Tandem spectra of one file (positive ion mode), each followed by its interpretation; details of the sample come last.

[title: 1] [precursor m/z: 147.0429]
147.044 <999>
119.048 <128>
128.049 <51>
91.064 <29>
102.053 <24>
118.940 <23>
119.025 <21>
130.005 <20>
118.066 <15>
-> Best ion formula, uncertain: C9H7O2+. RT = 66 s

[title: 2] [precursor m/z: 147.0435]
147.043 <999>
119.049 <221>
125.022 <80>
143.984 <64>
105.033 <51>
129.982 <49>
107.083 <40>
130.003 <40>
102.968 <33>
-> Best ion formula, uncertain: C9H7O2+. RT = 65 s

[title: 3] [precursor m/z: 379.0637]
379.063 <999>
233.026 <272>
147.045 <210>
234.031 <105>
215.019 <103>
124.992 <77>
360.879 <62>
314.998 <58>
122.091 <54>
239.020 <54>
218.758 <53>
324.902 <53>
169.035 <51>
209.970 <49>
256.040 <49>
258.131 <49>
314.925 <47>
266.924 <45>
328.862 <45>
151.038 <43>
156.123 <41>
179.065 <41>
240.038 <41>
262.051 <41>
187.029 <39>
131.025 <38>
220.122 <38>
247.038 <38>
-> Best ion formula, uncertain: C15H16NaO10+. RT = 65 s

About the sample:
Sample origin: Citrus sinensis
Mass spectrometer: maXis 4G
Preparation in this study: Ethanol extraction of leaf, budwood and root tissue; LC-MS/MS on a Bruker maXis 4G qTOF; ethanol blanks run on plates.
This injection: strain: Ruby Red scion; genotype: rootstock 897 (Cleo x Flying Dragon Trifoliate); health: Sick; setting: orchard grove; disease rating: 4; material: Roots; extract: ethanol
Dataset: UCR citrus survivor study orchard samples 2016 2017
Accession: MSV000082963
